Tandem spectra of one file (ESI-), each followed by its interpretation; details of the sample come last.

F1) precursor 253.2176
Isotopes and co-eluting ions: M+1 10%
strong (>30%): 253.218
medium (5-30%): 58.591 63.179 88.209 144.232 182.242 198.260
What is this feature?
Ion formula C16H29O2-; adduct and structure open. This scan alone may not settle the call. RT = 659 s Collision energy 77.

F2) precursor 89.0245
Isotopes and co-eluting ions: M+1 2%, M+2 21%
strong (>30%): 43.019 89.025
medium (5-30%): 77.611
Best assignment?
Ion formula C3H5O3-; adduct and structure open. This scan alone may not settle the call. RT = 660 s Collision energy 77.

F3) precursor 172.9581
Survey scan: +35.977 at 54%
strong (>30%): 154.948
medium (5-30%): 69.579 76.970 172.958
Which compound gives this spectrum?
Ion formula probably C2H5O5S2-. This scan alone may not settle the call. RT = 660 s Collision energy 77.

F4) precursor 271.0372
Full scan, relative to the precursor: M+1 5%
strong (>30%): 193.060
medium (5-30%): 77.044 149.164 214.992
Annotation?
Likely gamma-Glutamylcysteine, NC(CCC(=O)NC(CS)C(=O)O)C(=O)O (C8H14N2O5S, [M+Na-2H]-). Another ion of the same compound would help confirm this. RT = 661 s Collision energy 77.

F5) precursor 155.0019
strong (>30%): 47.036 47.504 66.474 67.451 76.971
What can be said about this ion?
Ion formula probably C3H7O5S-. Some main peaks are unassigned, so the spectrum may be mixed. RT = 661 s Collision energy 77.

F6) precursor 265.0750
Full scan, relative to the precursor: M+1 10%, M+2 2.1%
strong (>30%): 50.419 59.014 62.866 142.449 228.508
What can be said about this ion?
Ion formula C10H17O6S-; adduct and structure open. This scan alone may not settle the call. Some main peaks are unassigned, so the spectrum may be mixed. RT = 663 s Collision energy 77.

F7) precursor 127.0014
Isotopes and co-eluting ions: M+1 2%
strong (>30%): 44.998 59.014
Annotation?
Probably not a sample metabolite as such: salt cluster ion, C3H4O4Na-. RT = 663 s Collision energy 77.

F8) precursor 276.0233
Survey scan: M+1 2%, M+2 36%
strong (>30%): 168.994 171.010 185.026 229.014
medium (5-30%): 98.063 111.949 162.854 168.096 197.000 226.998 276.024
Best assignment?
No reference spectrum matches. Tentative formulas, best first: C14H8ClFNO2- (43% of fragment height). RT = 663 s Collision energy 77.

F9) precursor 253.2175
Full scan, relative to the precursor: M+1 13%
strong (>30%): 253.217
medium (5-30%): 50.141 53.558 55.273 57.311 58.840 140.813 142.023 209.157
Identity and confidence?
Ion formula C16H29O2-; adduct and structure open. This scan alone may not settle the call. RT = 663 s Collision energy 77.

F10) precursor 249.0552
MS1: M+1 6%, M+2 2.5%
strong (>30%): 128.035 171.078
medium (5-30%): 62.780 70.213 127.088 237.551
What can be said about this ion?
[M-H]- of C8H14N2O5S: gamma-Glutamylcysteine, NC(CCC(=O)NC(CS)C(=O)O)C(=O)O. RT = 664 s Collision energy 77.
Chance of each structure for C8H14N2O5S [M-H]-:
gamma-Glutamylcysteine, NC(CCC(=O)NC(CS)C(=O)O)C(=O)O, p=0.92
other, p=0.08

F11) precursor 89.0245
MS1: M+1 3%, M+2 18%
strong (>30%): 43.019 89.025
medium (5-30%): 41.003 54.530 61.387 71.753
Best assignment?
Ion formula C3H5O3-; adduct and structure open. RT = 664 s Collision energy 77.

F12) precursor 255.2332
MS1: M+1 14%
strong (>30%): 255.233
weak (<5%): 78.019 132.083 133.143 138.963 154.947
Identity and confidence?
Ion formula C16H31O2-; adduct and structure open. RT = 665 s Collision energy 77.

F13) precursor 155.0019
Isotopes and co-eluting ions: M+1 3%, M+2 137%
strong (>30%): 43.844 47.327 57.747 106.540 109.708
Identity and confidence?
Ion formula probably C3H7O5S-. This scan alone may not settle the call. Some main peaks are unassigned, so the spectrum may be mixed. RT = 665 s Collision energy 77.

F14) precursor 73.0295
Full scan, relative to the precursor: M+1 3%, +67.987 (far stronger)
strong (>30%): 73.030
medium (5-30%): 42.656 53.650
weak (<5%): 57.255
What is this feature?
Ion formula C3H5O2-; adduct and structure open. This scan alone may not settle the call. RT = 666 s Collision energy 77.

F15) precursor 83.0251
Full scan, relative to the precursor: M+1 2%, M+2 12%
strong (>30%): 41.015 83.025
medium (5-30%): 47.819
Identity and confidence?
Ion C3H3N2O-, likely [M-H]- of C3H4N2O; structure open. This scan alone may not settle the call. RT = 666 s Collision energy 77.
Chance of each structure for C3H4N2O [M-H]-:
N-cyanoacetamide, CC(=O)NC#N, p=0.09
Cyanoacetamide, N#CCC(N)=O, p=0.03
other, p=0.88

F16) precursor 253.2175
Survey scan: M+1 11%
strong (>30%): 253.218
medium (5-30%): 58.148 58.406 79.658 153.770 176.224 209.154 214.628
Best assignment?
Ion formula C16H29O2-; adduct and structure open. This scan alone may not settle the call. RT = 667 s Collision energy 77.

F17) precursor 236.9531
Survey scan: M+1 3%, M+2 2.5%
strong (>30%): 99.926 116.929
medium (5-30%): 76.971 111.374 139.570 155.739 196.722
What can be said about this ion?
Likely inorganic or metal-containing ion. This scan alone may not settle the call. RT = 668 s Collision energy 77.

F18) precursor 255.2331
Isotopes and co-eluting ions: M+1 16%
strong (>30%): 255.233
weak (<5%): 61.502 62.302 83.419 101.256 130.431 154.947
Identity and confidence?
Ion formula C16H31O2-; adduct and structure open. This scan alone may not settle the call. RT = 668 s Collision energy 77.

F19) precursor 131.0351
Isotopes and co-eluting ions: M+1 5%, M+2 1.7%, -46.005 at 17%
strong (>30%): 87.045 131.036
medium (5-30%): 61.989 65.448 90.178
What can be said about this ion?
Ion formula C5H7O4-; adduct and structure open. Class: Fatty Acyls. RT = 668 s Collision energy 77.

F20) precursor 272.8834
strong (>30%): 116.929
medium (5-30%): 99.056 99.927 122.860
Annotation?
Likely inorganic or metal-containing ion. RT = 668 s Collision energy 77.

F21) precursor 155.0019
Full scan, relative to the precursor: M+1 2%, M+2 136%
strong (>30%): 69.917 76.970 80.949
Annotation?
Ion formula probably C3H7O5S-. This scan alone may not settle the call. RT = 669 s Collision energy 77.

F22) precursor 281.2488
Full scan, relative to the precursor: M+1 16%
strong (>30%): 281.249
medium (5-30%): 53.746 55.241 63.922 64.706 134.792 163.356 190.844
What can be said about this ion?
Ion formula C18H33O2-; adduct and structure open. This scan alone may not settle the call. RT = 669 s Collision energy 77.

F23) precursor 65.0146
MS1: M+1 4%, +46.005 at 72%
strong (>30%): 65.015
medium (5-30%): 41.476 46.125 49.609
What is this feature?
Ion formula C3HN2-; adduct and structure open. This scan alone may not settle the call. RT = 670 s Collision energy 77.

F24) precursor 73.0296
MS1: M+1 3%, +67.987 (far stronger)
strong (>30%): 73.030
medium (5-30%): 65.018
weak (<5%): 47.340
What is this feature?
Ion formula probably C3H5O2-. This scan alone may not settle the call. RT = 670 s Collision energy 77.

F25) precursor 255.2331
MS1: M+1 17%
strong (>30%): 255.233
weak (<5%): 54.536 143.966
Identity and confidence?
Ion formula C16H31O2-; adduct and structure open. This scan alone may not settle the call. RT = 671 s Collision energy 77.

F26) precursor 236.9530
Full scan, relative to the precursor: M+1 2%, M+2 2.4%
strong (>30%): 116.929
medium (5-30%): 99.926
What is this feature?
Likely inorganic or metal-containing ion. This scan alone may not settle the call. RT = 671 s Collision energy 77.

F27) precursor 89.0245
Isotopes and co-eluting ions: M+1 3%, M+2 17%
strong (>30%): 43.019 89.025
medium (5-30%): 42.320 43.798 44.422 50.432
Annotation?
Ion formula C3H5O3-; adduct and structure open. This scan alone may not settle the call. RT = 671 s Collision energy 77.

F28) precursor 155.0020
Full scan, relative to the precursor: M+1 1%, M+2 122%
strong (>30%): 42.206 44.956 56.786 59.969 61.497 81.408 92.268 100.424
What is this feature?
Ion formula probably C3H7O5S-. This scan alone may not settle the call. Some main peaks are unassigned, so the spectrum may be mixed. RT = 673 s Collision energy 77.

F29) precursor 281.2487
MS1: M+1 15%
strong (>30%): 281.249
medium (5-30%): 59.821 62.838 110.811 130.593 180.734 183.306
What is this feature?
Ion formula C18H33O2-; adduct and structure open. This scan alone may not settle the call. RT = 673 s Collision energy 77.

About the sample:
Organism: Escherichia coli
Mass spectrometer: Thermo Orbitrap Exploris 240
Sample: time: 0 h; material: bacterial cell pellet; strain: clinical isolate; dose: 4x MIC
Project: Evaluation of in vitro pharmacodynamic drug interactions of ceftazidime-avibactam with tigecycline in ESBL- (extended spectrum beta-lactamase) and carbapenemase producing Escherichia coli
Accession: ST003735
